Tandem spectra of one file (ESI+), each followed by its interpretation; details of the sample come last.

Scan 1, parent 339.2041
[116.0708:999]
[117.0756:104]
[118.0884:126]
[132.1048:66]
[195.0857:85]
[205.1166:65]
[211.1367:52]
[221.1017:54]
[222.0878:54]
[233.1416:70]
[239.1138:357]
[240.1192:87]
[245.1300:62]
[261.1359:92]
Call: Tentative composition C16H27N4O4+. RT = 167 s.
Peaks:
- 261.1359 C13H17N4O2+ (C3H10O2 lost)
- 245.1300 C14H17N2O2+ (C2H10N2O2 lost)
- 239.1138 C10H15N4O3+ (C6H12O lost)
- 233.1416 C12H17N4O+ (C4H10O3 lost)
- 222.0878 C10H12N3O3+ (C6H15NO lost)
- 221.1017 C10H13N4O2+ (C6H14O2 lost)
- 205.1166 C8H17N2O4+ (C8H10N2 lost)
- 195.0857 C8H11N4O2+ (C8H16O2 lost)
- 116.0708 C5H10NO2+

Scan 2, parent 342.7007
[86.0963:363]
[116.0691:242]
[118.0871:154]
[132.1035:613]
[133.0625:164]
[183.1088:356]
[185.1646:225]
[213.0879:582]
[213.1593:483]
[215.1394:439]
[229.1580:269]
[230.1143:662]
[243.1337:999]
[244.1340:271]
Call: Small ions: 132.1035 C6H14NO2+, 118.0871 C5H12NO2+, 116.0691 C5H10NO2+, 86.0963 C5H12N+. Commonly read as 86.0963 (leucine or isoleucine immonium), though other structures fit. No formula scored well. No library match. RT = 167 s

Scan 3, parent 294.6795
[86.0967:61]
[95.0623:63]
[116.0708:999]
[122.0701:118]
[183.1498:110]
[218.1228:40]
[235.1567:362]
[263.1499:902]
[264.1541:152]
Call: Small ions: 86.0967 C5H12N+. No formula scored well. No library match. RT = 168 s

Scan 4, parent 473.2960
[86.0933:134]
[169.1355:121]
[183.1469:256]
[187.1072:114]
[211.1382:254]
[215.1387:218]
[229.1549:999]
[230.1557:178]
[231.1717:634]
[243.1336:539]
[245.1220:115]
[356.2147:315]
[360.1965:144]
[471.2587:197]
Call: C22H41N4O7+; most likely C22H40N4O7 as [M+H]+. No structure assigned. A better scan would help confirm this. RT = 171 s.
Peaks:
- 356.2147 C17H30N3O5+ (C5H11NO2 lost)
- 245.1220 C9H17N4O4+
- 243.1336 C11H19N2O4+
- 229.1549 C11H21N2O3+
- 215.1387 C10H19N2O3+
- 211.1382 C6H19N4O4+
- 187.1072 C8H15N2O3+
- 183.1469 C10H19N2O+

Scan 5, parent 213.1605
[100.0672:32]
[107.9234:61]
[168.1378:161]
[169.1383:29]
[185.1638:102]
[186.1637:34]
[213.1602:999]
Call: [M+H]+ of C11H20N2O2; best candidate, uncertain: Brivaracetam, CCCC1CC(=O)N(C(CC)C(N)=O)C1. RT = 178 s.
Structure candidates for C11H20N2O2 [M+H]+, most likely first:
- Brivaracetam, CCCC1CC(=O)N(C(CC)C(N)=O)C1 0.61
- something else 0.39
Peaks:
- 213.1602 C11H21N2O2+ (precursor)
- 185.1638 C10H21N2O+ (CO lost)
- 168.1378 C10H18NO+ (CH3NO lost)

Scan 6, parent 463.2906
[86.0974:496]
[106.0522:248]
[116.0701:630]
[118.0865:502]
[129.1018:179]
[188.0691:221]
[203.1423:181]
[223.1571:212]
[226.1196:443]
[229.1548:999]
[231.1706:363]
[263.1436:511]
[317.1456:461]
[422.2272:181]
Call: Tentative composition C22H40N4NaO5+. Another ion of the same compound would help confirm this. RT = 180 s.
Peaks:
- 317.1456 C15H22N2NaO4+ (C7H18N2O lost)
- 263.1436 C19H19O+
- 129.1018 C6H13N2O+
- 118.0865 C5H12NO2+
- 116.0701 C5H10NO2+
- 86.0974 C5H12N+

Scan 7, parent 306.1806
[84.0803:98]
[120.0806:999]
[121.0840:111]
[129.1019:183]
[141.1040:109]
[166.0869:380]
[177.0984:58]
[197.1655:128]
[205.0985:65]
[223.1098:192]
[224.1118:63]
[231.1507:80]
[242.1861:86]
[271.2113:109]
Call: Small ions: 84.0803 C5H10N+. Formula candidates: C16H24N3O3+ 0.33. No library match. RT = 181 s

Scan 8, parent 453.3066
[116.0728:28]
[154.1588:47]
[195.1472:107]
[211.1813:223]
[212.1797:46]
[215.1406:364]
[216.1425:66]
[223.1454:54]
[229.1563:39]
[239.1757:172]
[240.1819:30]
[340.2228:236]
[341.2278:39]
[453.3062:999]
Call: C23H41N4O5+; most likely C23H40N4O5 as [M+H]+. No structure assigned. RT = 189 s.
Peaks:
- 453.3062 C23H41N4O5+ (precursor)
- 239.1757 C13H23N2O2+
- 211.1813 C12H23N2O+
- 154.1588 C10H20N+

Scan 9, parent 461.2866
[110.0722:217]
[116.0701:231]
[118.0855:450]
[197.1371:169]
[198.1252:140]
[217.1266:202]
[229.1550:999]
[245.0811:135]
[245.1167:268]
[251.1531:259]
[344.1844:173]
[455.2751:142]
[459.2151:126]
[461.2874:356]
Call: Small ions: 118.0855 C5H12NO2+, 116.0701 C5H10NO2+. No formula scored well. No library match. RT = 191 s

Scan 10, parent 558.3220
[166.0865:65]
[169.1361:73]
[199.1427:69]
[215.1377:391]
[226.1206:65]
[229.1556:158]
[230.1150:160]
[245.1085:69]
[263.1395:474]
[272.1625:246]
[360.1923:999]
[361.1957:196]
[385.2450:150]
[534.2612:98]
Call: Tentatively CC(C)C(N)C(=O)NC(C(=O)N1CCCC1C(=O)N1CCCC1C(=O)NC(Cc1ccccc1)C(=O)O)C(C)C or a related isomer (C29H43N5O6, [M+H]+). A better scan would help confirm this. RT = 192 s.
Structure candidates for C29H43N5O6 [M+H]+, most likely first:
- CC(C)C(N)C(=O)NC(C(=O)N1CCCC1C(=O)N1CCCC1C(=O)NC(Cc1ccccc1)C(=O)O)C(C)C 0.56
- something else 0.44
Peaks:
- 360.1923 C19H26N3O4+ (C10H18N2O2 lost)
- 263.1395 C14H19N2O3+
- 245.1085 C17H13N2+
- 215.1377 C10H19N2O3+
- 199.1427 C10H19N2O2+
- 166.0865 C9H12NO2+

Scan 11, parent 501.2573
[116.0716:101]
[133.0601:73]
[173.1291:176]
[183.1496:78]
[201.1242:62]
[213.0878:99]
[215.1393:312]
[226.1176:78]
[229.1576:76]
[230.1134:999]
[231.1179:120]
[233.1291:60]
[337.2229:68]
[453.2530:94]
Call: Small ions: 116.0716 C5H10NO2+. Formula candidates: C27H37N2O7+ 0.08. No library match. RT = 194 s

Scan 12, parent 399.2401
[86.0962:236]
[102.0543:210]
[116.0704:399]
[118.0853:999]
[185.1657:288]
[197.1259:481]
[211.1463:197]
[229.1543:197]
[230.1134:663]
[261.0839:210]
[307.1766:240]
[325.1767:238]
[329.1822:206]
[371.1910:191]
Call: Small ions: 118.0853 C5H12NO2+, 116.0704 C5H10NO2+, 102.0543 C4H8NO2+, 86.0962 C5H12N+. Commonly read as 86.0962 (leucine or isoleucine immonium), though other structures fit. No formula scored well. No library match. RT = 194 s

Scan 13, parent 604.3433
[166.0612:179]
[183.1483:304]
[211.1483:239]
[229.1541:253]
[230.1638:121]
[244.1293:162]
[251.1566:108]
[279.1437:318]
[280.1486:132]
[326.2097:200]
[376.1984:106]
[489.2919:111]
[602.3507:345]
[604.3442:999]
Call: C29H46N7O7+; most likely C29H45N7O7 as [M+H]+. No structure assigned. A better scan would help confirm this. RT = 194 s.
Peaks:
- 604.3442 C29H46N7O7+ (precursor)
- 376.1984 C18H26N5O4+
- 251.1566 C17H19N2+
- 230.1638 C14H20N3+
- 229.1541 C11H21N2O3+
- 211.1483 C16H19+
- 183.1483 C10H19N2O+
- 166.0612 C7H8N3O2+

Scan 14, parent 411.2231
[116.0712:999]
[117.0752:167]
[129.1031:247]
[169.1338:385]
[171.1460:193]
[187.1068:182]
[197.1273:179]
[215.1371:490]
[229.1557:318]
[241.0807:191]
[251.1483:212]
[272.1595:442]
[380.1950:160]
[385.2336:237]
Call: Small ions: 116.0712 C5H10NO2+. No formula scored well. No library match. RT = 195 s

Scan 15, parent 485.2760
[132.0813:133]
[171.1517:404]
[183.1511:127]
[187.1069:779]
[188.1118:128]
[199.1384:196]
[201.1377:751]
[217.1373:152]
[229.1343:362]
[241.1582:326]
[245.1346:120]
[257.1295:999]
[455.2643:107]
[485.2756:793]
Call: C26H37N4O5+; most likely C26H36N4O5 as [M+H]+. No structure assigned. Class: Carboxylic acids and derivatives. A better scan would help confirm this. RT = 199 s.
Peaks:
- 485.2756 C26H37N4O5+ (precursor)
- 455.2643 C25H35N4O4+ (CH2O lost)
- 245.1346 C19H17+
- 241.1582 C17H21O+
- 229.1343 C14H17N2O+
- 201.1377 C13H17N2+
- 187.1069 C8H15N2O3+
- 183.1511 C10H19N2O+
- 132.0813 C9H10N+

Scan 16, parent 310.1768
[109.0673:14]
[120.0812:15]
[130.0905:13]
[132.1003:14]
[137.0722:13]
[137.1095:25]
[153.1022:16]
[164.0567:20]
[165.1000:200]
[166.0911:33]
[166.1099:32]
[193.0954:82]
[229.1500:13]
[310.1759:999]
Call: C15H24N3O4+; most likely C15H23N3O4 as [M+H]+. No structure assigned. Class: Carboxylic acids and derivatives. A better scan would help confirm this. RT = 203 s.
Peaks:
- 310.1759 C15H24N3O4+ (precursor)
- 193.0954 C10H13N2O2+ (C5H11NO2 lost)
- 153.1022 C8H13N2O+ (C7H11NO3 lost)
- 137.0722 C7H9N2O+ (C8H15NO3 lost)
- 132.1003 C6H14NO2+ (C9H10N2O2 lost)
- 120.0812 C8H10N+ (C7H14N2O4 lost)

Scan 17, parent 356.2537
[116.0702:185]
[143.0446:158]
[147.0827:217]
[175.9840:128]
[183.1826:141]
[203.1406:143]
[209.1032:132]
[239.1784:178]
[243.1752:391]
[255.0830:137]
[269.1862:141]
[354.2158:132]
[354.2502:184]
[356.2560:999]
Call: Tentative composition C18H34N3O4+. A better scan would help confirm this. RT = 204 s

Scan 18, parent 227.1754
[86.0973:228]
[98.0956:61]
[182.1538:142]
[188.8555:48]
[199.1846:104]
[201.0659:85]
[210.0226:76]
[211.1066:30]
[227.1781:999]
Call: Mass differences fit CH3NO to 182.1538. Small ions: 98.0956 C6H12N+, 86.0973 C5H12N+. Commonly read as 86.0973 (leucine or isoleucine immonium), though other structures fit. No formula scored well. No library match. RT = 205 s

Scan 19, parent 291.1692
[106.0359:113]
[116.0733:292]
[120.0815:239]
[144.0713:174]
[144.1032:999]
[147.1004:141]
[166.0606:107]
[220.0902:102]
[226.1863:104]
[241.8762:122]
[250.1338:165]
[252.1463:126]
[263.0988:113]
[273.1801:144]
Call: Composition C16H23N2O3+; not identified further. A better scan would help confirm this. RT = 205 s.
Structure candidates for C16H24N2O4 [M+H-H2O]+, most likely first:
- Bestatin, CC(C)CC(NC(=O)C(O)C(N)Cc1ccccc1)C(=O)O 0.10
- something else 0.90
Peaks:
- 147.1004 C7H15O3+ (C9H8N2 lost)
- 144.1032 C7H14NO2+ (C9H9NO lost)
- 120.0815 C8H10N+ (C8H13NO3 lost)

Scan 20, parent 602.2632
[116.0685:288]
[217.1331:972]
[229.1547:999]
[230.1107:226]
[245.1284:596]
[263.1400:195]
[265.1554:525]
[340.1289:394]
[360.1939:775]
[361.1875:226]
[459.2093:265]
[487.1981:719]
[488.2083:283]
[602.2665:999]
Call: C29H40N5O7S+; most likely C29H39N5O7S as [M+H]+. No structure assigned. A better scan would help confirm this. RT = 207 s.
Structure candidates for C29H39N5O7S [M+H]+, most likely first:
- CSCCC(NC(=O)C1CCC(=O)N1)C(=O)N1CCCC1C(=O)NC(Cc1ccccc1)C(=O)N1CCCC1C(=O)O (in silico) 0.12
- something else 0.88
Peaks:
- 602.2665 C29H40N5O7S+ (precursor)
- 245.1284 C14H17N2O2+
- 229.1547 C11H21N2O3+
- 217.1331 C13H17N2O+

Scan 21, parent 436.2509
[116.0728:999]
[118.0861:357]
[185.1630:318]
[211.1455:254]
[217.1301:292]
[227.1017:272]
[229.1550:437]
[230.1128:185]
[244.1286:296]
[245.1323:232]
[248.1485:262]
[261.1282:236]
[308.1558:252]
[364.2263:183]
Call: Small ions: 118.0861 C5H12NO2+. No formula scored well. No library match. RT = 208 s

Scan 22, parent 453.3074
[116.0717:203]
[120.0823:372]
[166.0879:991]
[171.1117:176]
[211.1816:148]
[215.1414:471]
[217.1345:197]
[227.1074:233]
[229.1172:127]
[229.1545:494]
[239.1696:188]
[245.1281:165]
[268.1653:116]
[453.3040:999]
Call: Small ions: 116.0717 C5H10NO2+. No formula scored well. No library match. RT = 217 s

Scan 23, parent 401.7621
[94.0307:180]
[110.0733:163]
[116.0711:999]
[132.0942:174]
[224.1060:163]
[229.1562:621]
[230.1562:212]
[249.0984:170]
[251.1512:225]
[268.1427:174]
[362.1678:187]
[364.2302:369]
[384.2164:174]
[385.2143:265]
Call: Small ions: 116.0711 C5H10NO2+. No formula scored well. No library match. RT = 217 s

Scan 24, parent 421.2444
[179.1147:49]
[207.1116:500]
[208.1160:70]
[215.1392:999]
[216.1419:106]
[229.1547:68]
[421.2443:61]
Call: C21H33N4O5+; most likely C21H32N4O5 as [M+H]+. No structure assigned. Class: Carboxylic acids and derivatives. A better scan would help confirm this. RT = 219 s.
Peaks:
- 421.2443 C21H33N4O5+ (precursor)
- 229.1547 C11H21N2O3+ (C10H12N2O2 lost)
- 215.1392 C10H19N2O3+
- 207.1116 C11H15N2O2+
- 179.1147 C5H15N4O3+

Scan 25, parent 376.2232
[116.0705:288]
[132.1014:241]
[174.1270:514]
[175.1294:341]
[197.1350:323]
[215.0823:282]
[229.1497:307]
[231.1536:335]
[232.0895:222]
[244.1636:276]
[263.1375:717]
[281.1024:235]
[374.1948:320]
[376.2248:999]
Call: Tentative composition C20H30N3O4+. A better scan would help confirm this. RT = 220 s.
Peaks:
- 376.2248 C20H30N3O4+ (precursor)
- 263.1375 C14H19N2O3+ (C6H11NO lost)
- 244.1636 C11H22N3O3+ (C9H8O lost)
- 215.0823 C12H11N2O2+ (C8H19NO2 lost)
- 174.1270 C12H16N+
- 132.1014 C6H14NO2+
- 116.0705 C5H10NO2+

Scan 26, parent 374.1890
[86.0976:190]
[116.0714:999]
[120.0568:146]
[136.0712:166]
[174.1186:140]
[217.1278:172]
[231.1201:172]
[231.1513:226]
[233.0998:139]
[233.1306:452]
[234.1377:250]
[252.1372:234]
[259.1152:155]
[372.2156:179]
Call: Small ions: 116.0714 C5H10NO2+, 86.0976 C5H12N+. Commonly read as 86.0976 (leucine or isoleucine immonium), though other structures fit. No formula scored well. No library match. RT = 224 s

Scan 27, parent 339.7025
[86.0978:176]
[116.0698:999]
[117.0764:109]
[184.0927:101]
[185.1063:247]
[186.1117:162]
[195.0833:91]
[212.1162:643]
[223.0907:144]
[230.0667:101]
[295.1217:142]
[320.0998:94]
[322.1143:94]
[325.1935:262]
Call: Small ions: 116.0698 C5H10NO2+, 86.0978 C5H12N+. Commonly read as 86.0978 (leucine or isoleucine immonium), though other structures fit. No formula scored well. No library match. RT = 225 s

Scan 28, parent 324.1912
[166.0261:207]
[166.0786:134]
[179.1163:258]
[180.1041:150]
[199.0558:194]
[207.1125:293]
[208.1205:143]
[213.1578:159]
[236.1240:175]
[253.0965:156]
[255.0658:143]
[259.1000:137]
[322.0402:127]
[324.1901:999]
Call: Tentative composition C16H26N3O4+. A better scan would help confirm this. RT = 225 s

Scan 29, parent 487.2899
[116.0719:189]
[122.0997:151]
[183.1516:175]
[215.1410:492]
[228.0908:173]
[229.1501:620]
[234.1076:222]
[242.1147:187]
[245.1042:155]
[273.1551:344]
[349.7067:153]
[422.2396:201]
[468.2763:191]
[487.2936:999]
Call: C26H39N4O5+; most likely C26H38N4O5 as [M+H]+. No structure assigned. A better scan would help confirm this. RT = 227 s.
Peaks:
- 487.2936 C26H39N4O5+ (precursor)
- 422.2396 C25H32N3O3+ (CH7NO2 lost)
- 273.1551 C11H21N4O4+
- 234.1076 C8H16N3O5+
- 116.0719 C5H10NO2+

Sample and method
Species: Staphylococcus epidermidis
MS platform: maXis
Material: bacterial culture supernatant extract
Extract: methanol
Medium: Tryptic Soy Broth
Setting: healthy human skin isolate
Project: Staphylococcus healthy skin isolates
